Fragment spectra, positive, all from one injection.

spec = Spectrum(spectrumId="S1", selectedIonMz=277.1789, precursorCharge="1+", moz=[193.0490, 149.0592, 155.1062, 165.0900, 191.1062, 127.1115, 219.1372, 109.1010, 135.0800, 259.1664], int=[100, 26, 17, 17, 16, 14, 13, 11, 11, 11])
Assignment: Likely formula C17H24O3 ([M+H]+, ion C17H25O3+). It comes off at 614 s.
Peak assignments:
- 109.1010 C8H13+ loss of C9H12O3
- 127.1115 C8H15O+ loss of C9H10O2
- 135.0800 C9H11O+ loss of C8H14O2
- 149.0592 C9H9O2+ loss of C8H16O
- 155.1062 C9H15O2+ loss of C8H10O
- 165.0900 C10H13O2+ loss of C7H12O
- 191.1062 C12H15O2+ loss of C5H10O
- 219.1372 C14H19O2+ loss of C3H6O

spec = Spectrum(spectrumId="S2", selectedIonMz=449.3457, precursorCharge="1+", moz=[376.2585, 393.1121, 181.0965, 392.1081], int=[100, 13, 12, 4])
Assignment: Tentative formulas, best first: C25H45N4O3+, score 0.08. It comes off at 615 s.

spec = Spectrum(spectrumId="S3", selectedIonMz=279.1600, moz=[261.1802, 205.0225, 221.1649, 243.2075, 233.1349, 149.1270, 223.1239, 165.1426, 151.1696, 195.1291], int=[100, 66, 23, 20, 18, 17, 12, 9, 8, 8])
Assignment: Best ion formula, uncertain: C16H23O4+. A better scan would help confirm this. Much of the strong signal is not assigned to this ion. It comes off at 620 s.

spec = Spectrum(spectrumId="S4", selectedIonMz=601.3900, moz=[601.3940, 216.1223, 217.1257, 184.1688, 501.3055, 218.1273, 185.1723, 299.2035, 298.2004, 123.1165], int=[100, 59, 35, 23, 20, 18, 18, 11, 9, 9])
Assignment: Fragments with one fitting formula: 123.1165 C9H15+. It comes off at 620 s.

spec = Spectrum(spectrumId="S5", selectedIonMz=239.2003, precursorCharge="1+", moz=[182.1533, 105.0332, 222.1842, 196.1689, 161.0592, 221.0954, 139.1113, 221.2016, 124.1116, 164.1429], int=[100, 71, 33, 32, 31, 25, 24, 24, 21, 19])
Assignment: Likely formula C15H26O2 ([M+H]+, ion C15H27O2+). It comes off at 622 s.

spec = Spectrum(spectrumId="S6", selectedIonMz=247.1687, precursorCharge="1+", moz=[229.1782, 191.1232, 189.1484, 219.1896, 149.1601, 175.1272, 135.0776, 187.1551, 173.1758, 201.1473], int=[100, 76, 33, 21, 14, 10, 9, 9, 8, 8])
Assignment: The ion is C16H23O2+. A better scan would help confirm this. Much of the strong signal is not assigned to this ion. It comes off at 624 s.

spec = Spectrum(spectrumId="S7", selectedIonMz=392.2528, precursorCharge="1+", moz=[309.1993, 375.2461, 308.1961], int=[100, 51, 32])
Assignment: The ion is C21H34N3O4+. A better scan would help confirm this. Much of the strong signal is not assigned to this ion. It comes off at 645 s.

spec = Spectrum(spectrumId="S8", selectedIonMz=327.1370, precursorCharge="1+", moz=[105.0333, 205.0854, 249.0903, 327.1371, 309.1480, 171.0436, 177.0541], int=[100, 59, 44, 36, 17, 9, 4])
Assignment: Likely formula C23H18O2 ([M+H]+, ion C23H19O2+). A better scan would help confirm this. It comes off at 650 s.
Peak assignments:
- 105.0333 C7H5O+
- 171.0436 C11H7O2+ loss of C12H12
- 249.0903 C17H13O2+ loss of C6H6
- 327.1371 precursor
Possible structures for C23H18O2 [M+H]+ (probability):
- (2,5-diphenyl-2,3-dihydrofuran-4-yl)-phenylmethanone, O=C(C1=C(c2ccccc2)OC(c2ccccc2)C1)c1ccccc1, p=7%
- (2-benzoyl-3-phenylcyclopropyl)-phenylmethanone, O=C(c1ccccc1)C1C(C(=O)c2ccccc2)C1c1ccccc1, p=6%
- (1-benzoyl-2-phenylcyclopropyl)-phenylmethanone, O=C(c1ccccc1)C1(C(=O)c2ccccc2)CC1c1ccccc1, p=4%
- none of these, p=83%

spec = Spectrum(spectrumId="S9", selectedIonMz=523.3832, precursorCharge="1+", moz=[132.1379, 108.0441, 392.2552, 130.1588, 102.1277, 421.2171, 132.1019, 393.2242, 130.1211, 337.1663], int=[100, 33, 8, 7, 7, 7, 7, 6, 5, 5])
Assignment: Fragments with one fitting formula: 132.1379 C7H18NO+, 130.1588 C8H20N+, 102.1277 C6H16N+. It comes off at 652 s.

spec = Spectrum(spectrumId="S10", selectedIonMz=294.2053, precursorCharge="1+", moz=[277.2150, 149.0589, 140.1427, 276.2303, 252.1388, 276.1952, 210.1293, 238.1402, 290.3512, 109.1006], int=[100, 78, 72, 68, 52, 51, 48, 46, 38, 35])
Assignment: Best ion formula, uncertain: C17H28NO3+. It comes off at 654 s.

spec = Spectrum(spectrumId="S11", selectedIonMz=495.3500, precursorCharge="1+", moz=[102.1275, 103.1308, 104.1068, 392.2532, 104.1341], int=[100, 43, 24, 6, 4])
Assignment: Fragments with one fitting formula: 104.1068 C5H14NO+, 102.1275 C6H16N+. Possible markers: 104.1068 (choline). It comes off at 656 s.

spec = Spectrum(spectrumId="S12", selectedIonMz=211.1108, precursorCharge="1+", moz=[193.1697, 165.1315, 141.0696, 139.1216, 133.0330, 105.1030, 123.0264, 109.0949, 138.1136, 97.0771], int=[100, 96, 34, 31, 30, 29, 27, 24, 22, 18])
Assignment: The ion is C15H15O+. A better scan would help confirm this. Much of the strong signal is not assigned to this ion. It comes off at 660 s.

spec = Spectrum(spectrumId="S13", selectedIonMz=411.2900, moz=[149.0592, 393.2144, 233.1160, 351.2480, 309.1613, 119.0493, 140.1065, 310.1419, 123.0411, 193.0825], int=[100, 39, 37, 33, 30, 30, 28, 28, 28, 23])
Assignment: Unknown. It comes off at 664 s.

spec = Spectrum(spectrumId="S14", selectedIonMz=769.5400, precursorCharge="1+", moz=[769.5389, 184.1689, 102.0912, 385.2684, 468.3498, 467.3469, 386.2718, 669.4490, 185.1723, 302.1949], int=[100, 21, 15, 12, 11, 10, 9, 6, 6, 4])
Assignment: Unassigned. It comes off at 666 s.

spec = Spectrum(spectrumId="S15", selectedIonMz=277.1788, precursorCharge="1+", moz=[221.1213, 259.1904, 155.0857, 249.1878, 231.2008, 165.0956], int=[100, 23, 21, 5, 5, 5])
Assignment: The ion is C17H25O3+. A better scan would help confirm this. Much of the strong signal is not assigned to this ion. It comes off at 676 s.

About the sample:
Organism: Homo sapiens
Instrument: LTQ Orbitrap Velos
Time: 48 h
Method: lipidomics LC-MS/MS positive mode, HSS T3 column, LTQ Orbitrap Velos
Treatment: mock infection
Material: primary human airway epithelial cells
Project: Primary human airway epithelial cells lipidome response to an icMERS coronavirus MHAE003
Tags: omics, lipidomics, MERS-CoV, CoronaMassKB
